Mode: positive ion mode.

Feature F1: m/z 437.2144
++++ > 60 % at m/z 437.2145 [precursor].
++ 5–25 % at m/z 401.1932.
+ ≤ 5 % at m/z 74.0963 [C4H12N+] 211.0837 [C11H12N2NaO+] 317.1714 [C17H26NaO4+] 323.1461 [C16H20N4NaO2+] 379.2103 [C20H28N4NaO2+] 380.1568 [C19H23N3NaO4+] 402.1963 409.2193 [C21H30N4NaO3+] 419.2034 [C22H28N4NaO3+].
-> Likely Tentoxin, CC(C)CC1NC(=O)C(C)N(C)C(=O)CNC(=O)C(=Cc2ccccc2)N(C)C1=O or a close isomer (C22H30N4O4, [M+Na]+). This scan alone may not settle the call. tR 4.5 min.
Ranked candidates for C22H30N4O4 [M+Na]+: 0.75 Tentoxin, CC(C)CC1NC(=O)C(C)N(C)C(=O)CNC(=O)C(=Cc2ccccc2)N(C)C1=O; 0.25 not listed

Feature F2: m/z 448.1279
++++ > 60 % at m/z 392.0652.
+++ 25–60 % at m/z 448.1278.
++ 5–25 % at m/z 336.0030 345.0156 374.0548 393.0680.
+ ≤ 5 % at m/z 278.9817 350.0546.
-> Likely metal adduct ion. tR 4.7 min.

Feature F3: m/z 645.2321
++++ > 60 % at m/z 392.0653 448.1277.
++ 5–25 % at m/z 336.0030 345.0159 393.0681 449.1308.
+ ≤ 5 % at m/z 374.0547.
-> Best ion formula, uncertain: C33H39O13+. The selected precursor is its M+2 isotope peak. tR 4.7 min.

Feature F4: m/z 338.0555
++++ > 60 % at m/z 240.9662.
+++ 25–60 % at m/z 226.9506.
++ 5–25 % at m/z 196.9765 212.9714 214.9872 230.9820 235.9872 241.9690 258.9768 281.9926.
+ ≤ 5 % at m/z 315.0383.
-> Likely inorganic or metal-containing ion. tR 4.7 min.

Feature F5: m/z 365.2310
++++ > 60 % at m/z 323.1956.
+++ 25–60 % at m/z 107.0853 [C8H11+] 109.1010 [C8H13+] 123.0437 [C7H7O2+] 141.0543 [C7H9O3+] 156.1015 189.1635 [C14H21+] 329.2098 [C21H29O3+] 347.2201 [C21H31O4+].
++ 5–25 % at m/z 81.0697 [C6H9+] 93.0697 [C7H9+] 95.0489 [C6H7O+] 95.0853 [C7H11+] 119.0853 [C9H11+] 121.1009 [C9H13+] 133.1008 [C10H13+] 145.1008 [C11H13+] 147.1166 [C11H15+] 149.1323 [C11H17+] 177.1633 [C13H21+] 187.1478 [C14H19+] 221.1168 [C13H17O3+] 224.1718 287.1750 305.1850 311.1997 [C21H27O2+] 328.1979 346.2082.
-> C21H33O5+; most likely C21H32O5 as [M+H]+. No structure assigned. tR 4.7 min.

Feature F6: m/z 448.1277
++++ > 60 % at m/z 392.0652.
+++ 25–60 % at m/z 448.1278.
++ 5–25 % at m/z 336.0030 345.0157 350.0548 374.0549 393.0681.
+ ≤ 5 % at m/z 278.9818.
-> Likely metal adduct ion. tR 4.8 min.

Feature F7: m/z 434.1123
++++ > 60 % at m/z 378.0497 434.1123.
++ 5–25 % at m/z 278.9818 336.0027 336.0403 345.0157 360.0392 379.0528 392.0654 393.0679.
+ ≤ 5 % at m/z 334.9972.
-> Neutral losses: C3H6 to 392.0654, C4H8 to 378.0497. tR 4.9 min.

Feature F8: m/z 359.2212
++++ > 60 % at m/z 109.1010 [C8H13+] 177.0879 272.0800.
+++ 25–60 % at m/z 81.0697 [C6H9+] 95.0489 [C6H7O+] 107.0853 [C8H11+] 123.0438 [C7H7O2+] 145.1009 [C11H13+] 187.1478 [C14H19+] 207.0987 290.0904 295.0957 309.1840 [C21H25O2+] 341.2103 [C22H29O3+] 359.2213 [precursor].
++ 5–25 % at m/z 95.0854 [C7H11+] 111.0438 [C6H7O2+] 119.0853 [C9H11+] 121.1010 [C9H13+] 147.1165 [C11H15+] 157.1007 [C12H13+] 159.1165 [C12H15+] 185.1321 [C14H17+] 199.1478 [C15H19+] 201.1634 [C15H21+] 278.0496 281.1889 [C20H25O+] 327.1949 [C21H27O3+].
-> Composition C22H31O4+; not identified further. tR 4.9 min.

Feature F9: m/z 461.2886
++++ > 60 % at m/z 425.2673 [C27H37O4+] 443.2773 [C27H39O5+] 461.2905 [precursor].
+++ 25–60 % at m/z 85.0646 [C5H9O+] 113.0594 [C6H9O2+] 407.2568 [C27H35O3+] 420.0965.
++ 5–25 % at m/z 67.0542 [C5H7+] 95.0490 [C6H7O+] 109.0648 [C7H9O+] 123.0802 [C8H11O+] 145.1007 [C11H13+] 159.1164 [C12H15+] 161.0958 [C11H13O+] 265.1582 283.1687 [C19H23O2+] 295.2046 [C21H27O+] 311.1998 [C21H27O2+] 313.2159 [C21H29O2+] 337.2152 367.2258 [C24H31O3+] 378.0493 385.2361 [C24H33O4+] 389.2463 [C27H33O2+] 406.0817 408.2602 426.2706 444.2809.
-> C27H41O6+; most likely C27H40O6 as [M+H]+. No structure assigned. tR 5.0 min.

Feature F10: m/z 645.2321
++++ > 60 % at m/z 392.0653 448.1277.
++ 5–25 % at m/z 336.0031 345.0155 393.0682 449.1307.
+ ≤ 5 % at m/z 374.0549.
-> Best ion formula, uncertain: C33H39O13+. The selected precursor is its M+2 isotope peak. tR 5.0 min.

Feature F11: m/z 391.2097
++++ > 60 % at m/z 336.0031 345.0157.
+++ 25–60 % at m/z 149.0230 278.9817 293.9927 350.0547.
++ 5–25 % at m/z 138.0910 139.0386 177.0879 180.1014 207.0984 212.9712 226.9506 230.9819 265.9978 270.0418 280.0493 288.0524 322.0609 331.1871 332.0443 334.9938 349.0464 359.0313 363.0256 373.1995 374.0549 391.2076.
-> Likely metal adduct ion. tR 5.0 min.

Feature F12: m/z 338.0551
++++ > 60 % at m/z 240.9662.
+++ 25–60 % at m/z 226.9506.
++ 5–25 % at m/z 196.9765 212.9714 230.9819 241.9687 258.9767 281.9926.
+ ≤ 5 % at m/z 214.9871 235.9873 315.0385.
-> Likely inorganic or metal-containing ion. tR 5.0 min.

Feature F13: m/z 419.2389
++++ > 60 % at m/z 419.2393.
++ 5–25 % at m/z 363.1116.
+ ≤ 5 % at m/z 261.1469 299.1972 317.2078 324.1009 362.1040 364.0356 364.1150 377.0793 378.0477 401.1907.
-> Composition C22H36NaO6+; not identified further. This scan alone may not settle the call. tR 5.1 min.

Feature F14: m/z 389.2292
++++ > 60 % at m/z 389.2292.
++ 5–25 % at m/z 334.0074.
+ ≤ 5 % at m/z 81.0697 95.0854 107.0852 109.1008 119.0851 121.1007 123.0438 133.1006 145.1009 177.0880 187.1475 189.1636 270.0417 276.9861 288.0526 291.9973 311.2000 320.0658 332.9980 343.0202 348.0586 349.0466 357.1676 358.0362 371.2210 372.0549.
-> Best ion formula, uncertain: C21H34NaO5+. This spectrum alone may not be enough to confirm it. tR 5.1 min.

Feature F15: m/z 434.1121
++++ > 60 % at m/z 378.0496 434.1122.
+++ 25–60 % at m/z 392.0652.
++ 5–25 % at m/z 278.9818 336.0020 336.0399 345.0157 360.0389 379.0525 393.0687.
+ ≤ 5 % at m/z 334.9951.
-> Tentative formulas, best first: C17H26NO8P2+, score 0.42. Neutral losses: C3H6 to 392.0652, C4H8 to 378.0496. tR 5.1 min.

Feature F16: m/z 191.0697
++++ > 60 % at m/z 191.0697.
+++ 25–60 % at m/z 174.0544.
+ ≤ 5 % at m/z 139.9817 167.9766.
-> Best ion formula, uncertain: C11H11O3+. This scan alone may not settle the call. tR 5.1 min.

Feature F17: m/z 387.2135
++++ > 60 % at m/z 387.2131 [precursor].
++ 5–25 % at m/z 247.1662 [C14H24NaO2+] 327.1947 [C21H27O3+].
+ ≤ 5 % at m/z 79.0541 [C6H7+] 81.0698 [C6H9+] 95.0488 [C6H7O+] 95.0853 [C7H11+] 97.0646 [C6H9O+] 107.0853 [C8H11+] 123.0437 [C7H7O2+] 131.0851 [C10H11+] 141.0546 [C7H9O3+] 145.1007 [C11H13+] 157.1004 [C12H13+] 159.1163 [C12H15+] 163.0361 [C7H8NaO3+] 177.0885 [C9H14NaO2+] 179.0314 [C7H8NaO4+] 185.1318 [C14H17+] 187.1477 [C14H19+] 199.1476 [C15H19+] 221.1158 [C13H17O3+] 248.1698 309.1837 [C21H25O2+] 345.2063 [C21H29O4+] 346.0201.
-> C21H32NaO5+; most likely C21H32O5 as [M+Na]+. No structure assigned. tR 5.1 min.

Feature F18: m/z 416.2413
++++ > 60 % at m/z 58.0653 [C3H8N+].
+++ 25–60 % at m/z 188.0551 [C7H10NO5+] 312.1699.
++ 5–25 % at m/z 84.0442 [C4H6NO+] 102.0548 [C4H8NO2+] 120.0653 [C4H10NO3+] 152.0340 [C7H6NO3+] 159.1164 [C12H15+] 170.0445 [C7H8NO4+] 171.1487 173.1322 [C13H17+] 189.1019 199.1450 210.1121 [C11H16NO3+] 213.1633 [C16H21+] 217.0969 229.1943 [C17H25+] 256.1804 269.1894 [C19H25O+] 271.2049 [C19H27O+] 302.1494 [C18H22O4+•] 313.1733 330.1801 370.2369 [C23H32NO3+] 376.2081 385.1978 398.2303 [C24H32NO4+] 416.2459 [precursor].
-> C24H34NO5+; most likely C24H33NO5 as [M+H]+. No structure assigned. This scan alone may not settle the call. tR 5.2 min.

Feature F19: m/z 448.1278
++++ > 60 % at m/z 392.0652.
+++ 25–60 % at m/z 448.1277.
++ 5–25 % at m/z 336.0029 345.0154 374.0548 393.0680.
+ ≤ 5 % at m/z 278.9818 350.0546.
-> Likely metal adduct ion. tR 5.2 min.

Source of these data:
Species: Alternaria
Acquired on: Q Exactive
Study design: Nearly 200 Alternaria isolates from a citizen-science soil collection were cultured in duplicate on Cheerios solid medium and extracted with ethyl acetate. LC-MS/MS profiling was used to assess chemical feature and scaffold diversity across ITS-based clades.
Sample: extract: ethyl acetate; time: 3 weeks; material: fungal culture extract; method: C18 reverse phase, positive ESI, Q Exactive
Data set: Chemical and Genetic Fungal Diversity
Repository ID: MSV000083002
